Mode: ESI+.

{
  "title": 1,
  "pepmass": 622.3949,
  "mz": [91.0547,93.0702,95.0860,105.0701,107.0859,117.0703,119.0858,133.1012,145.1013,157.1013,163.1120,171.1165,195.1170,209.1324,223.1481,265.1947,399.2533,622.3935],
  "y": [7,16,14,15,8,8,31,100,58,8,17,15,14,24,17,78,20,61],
  "ann": ["C7H7+","C7H9+","C7H11+","C8H9+","C8H11+","C9H9+","C9H11+","C10H13+","C11H13+","C12H13+","C11H15O+","C13H15+","C15H15+","C16H17+","C17H19+","C20H25+","C25H35O4+","precursor"]
}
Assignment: Tentative composition C34H56NO9+. Collision energy 27.5.

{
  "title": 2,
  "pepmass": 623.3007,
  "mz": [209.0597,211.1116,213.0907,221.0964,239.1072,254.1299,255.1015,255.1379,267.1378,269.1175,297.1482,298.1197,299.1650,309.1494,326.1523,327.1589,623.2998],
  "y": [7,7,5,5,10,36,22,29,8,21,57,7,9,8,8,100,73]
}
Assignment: Tentative formulas, best first: C39H43O7+ (98% of fragment height). The first would be C39H42O7 as [M+H]+. Under C39H43O7+: main product ions: 327.1589 C20H23O4+, 309.1494 C20H21O3+, 299.1650 C19H23O3+, 297.1482 C19H21O3+, 269.1175 C17H17O3+, 267.1378 C18H19O2+, 255.1379 C17H19O2+, 255.1015 C16H15O3+, 239.1072 C16H15O2+, 221.0964 C16H13O+, 213.0907 C14H13O2+, 211.1116 C15H15O+, 209.0597 C14H9O2+. Collision energy 27.5.

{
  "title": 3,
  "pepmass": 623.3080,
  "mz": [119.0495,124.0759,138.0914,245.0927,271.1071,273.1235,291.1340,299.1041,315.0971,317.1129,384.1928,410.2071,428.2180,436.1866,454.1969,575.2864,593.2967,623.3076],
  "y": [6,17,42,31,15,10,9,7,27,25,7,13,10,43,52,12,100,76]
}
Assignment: Losses from the precursor: CH2O to 593.2967. Small ions: 138.0914 C8H12NO+, 124.0759 C7H10NO+. Tentative formulas, best first: C33H43N4O8+ (92% of fragment height). Collision energy 27.5.

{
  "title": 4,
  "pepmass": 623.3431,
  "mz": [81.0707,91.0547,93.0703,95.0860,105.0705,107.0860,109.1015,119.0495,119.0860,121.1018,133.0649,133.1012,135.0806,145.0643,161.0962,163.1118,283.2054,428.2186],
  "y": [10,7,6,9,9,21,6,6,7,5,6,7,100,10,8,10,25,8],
  "ann": ["C6H9+","C7H7+","C7H9+","C7H11+","C8H9+","C8H11+","C8H13+","C8H7O+","C9H11+","C9H13+","C9H9O+","C10H13+","C9H11O+","C10H9O+","C11H13O+","C11H15O+","C20H27O+",""]
}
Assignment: Tentative composition C33H51O11+. Collision energy 27.5.
Possible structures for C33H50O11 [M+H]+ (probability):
- 18% Cotylenin A, COCC1OC(OC2C3=C(C(C)C)CCC3(C)C=C3C(CCC3(O)COC)C(C)C2O)C(O)C2OC3OC12OC3(C)C1CO1
- 82% not listed

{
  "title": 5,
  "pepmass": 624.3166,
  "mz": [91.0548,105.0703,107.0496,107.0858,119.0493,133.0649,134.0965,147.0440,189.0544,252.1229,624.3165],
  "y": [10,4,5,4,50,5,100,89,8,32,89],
  "ann": ["C7H7+","C8H9+","C7H7O+","C8H11+","C8H7O+","C9H9O+","C9H12N+","C9H7O2+","C11H9O3+","C13H18NO4+","precursor"]
}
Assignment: Tentative composition C35H46NO9+. Collision energy 27.5.

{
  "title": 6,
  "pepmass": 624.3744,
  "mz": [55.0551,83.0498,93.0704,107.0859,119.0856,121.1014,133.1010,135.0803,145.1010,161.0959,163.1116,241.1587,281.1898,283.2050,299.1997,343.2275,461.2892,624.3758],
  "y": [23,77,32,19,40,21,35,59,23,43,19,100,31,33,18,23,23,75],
  "ann": ["C4H7+","C5H7O+","C7H9+","C8H11+","C9H11+","C9H13+","C10H13+","C9H11O+","C11H13+","C11H13O+","C11H15O+","C17H21O+","C20H25O+","C20H27O+","","C22H31O3+","C27H41O6+","precursor"]
}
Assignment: Tentative composition C33H54NO10+. Collision energy 27.5.

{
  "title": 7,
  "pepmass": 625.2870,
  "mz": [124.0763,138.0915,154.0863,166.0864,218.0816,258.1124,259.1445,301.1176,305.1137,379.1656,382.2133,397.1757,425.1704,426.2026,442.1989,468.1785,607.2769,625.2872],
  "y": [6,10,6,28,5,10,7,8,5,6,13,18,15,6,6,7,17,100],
  "ann": ["C7H10NO+","C8H12NO+","C8H12NO2+","C9H12NO2+","C12H12NO3+","C15H16NO3+","C15H19N2O2+","C16H17N2O4+","C15H17N2O5+","C22H23N2O4+","C22H28N3O3+","C22H25N2O5+","C23H25N2O6+","C23H28N3O5+","","C26H28O8+•","C32H39N4O8+","precursor"]
}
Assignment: Tentative composition C32H41N4O9+. Collision energy 27.5.

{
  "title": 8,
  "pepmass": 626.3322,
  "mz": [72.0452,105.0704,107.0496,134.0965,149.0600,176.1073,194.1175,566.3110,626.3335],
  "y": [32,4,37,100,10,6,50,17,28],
  "ann": ["C3H6NO+","C8H9+","C7H7O+","C9H12N+","C9H9O2+","C11H14NO+","C11H16NO2+","C33H44NO7+","precursor"]
}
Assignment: Tentative composition C35H48NO9+. Likely class: Prenol lipids. Collision energy 27.5.

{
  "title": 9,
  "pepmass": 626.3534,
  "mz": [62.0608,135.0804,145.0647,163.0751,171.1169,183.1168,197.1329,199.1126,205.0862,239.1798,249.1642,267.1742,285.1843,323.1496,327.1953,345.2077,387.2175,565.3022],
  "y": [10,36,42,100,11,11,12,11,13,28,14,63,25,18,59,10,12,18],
  "ann": ["C2H8NO+","C9H11O+","C10H9O+","C10H11O2+","C13H15+","C14H15+","C15H17+","C14H15O+","C12H13O3+","C18H23+","C19H21+","C19H23O+","C19H25O2+","C17H23O6+","C21H27O3+","","C23H31O5+","C30H45O10+"]
}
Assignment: Tentative composition C32H52NO11+. Collision energy 27.5.

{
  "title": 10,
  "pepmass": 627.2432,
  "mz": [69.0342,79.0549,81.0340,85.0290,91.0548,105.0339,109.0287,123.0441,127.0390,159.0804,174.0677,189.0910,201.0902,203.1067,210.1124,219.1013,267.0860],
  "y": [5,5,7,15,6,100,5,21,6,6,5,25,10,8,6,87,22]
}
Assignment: Small ions: 127.0390 C6H7O3+, 123.0441 C7H7O2+, 91.0548 C7H7+, 81.0340 C5H5O+. Collision energy 27.5.

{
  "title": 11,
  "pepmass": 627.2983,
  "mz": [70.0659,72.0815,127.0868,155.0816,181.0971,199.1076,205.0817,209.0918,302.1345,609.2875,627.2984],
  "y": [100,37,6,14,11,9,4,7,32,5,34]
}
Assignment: Small ions: 155.0816 C7H11N2O2+, 127.0868 C6H11N2O+. Collision energy 27.5.

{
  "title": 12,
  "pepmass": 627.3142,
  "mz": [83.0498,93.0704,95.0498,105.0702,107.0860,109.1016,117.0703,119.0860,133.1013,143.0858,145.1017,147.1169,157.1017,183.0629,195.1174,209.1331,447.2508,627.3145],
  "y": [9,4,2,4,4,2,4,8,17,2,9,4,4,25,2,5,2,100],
  "ann": ["C5H7O+","C7H9+","C6H7O+","C8H9+","C8H11+","C8H13+","C9H9+","C9H11+","C10H13+","C11H11+","C11H13+","C11H15+","C12H13+","C7H12NaO4+","C15H15+","C16H17+","C27H36NaO4+","precursor"]
}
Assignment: Tentative composition C33H48NaO10+. Collision energy 27.5.

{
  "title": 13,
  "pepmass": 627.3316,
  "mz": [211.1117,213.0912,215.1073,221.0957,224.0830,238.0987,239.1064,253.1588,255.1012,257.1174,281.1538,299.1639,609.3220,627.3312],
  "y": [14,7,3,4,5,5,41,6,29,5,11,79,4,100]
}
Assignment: Tentative formulas, best first: C39H47O7+ (97% of fragment height). The first would be C39H46O7 as [M+H]+. Under C39H47O7+: assigned ions: 609.3220 C39H45O6+, 299.1639 C19H23O3+, 281.1538 C19H21O2+, 257.1174 C16H17O3+, 255.1012 C16H15O3+, 253.1588 C18H21O+, 239.1064 C16H15O2+, 221.0957 C16H13O+, 215.1073 C14H15O2+, 213.0912 C14H13O2+, 211.1117 C15H15O+. Collision energy 27.5.

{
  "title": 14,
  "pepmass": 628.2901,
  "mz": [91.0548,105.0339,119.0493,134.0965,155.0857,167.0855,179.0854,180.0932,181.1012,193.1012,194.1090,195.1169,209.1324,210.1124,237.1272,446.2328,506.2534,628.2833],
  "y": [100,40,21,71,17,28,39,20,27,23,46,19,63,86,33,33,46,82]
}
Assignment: Small ions: 155.0857 C12H11+, 134.0965 C9H12N+, 91.0548 C7H7+. Tentative formulas, best first: C37H42NO8+ (100% of fragment height). Collision energy 27.5.

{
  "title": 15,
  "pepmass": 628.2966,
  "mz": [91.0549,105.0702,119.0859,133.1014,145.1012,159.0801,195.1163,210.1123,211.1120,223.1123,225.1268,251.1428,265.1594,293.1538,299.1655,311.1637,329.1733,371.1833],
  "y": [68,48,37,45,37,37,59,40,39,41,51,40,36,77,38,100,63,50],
  "ann": ["C7H7+","C8H9+","C9H11+","C10H13+","C11H13+","C11H11O+","C15H15+","C11H16NO3+","C15H15O+","C16H15O+","C16H17O+","C18H19O+","C19H21O+","C20H21O2+","","C20H23O3+","",""]
}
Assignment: Tentative composition C30H46NO13+. Collision energy 27.5.

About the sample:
Source given for the study: Taxus wallichiana var. chinensis
Mass spectrometer: Q Exactive
Data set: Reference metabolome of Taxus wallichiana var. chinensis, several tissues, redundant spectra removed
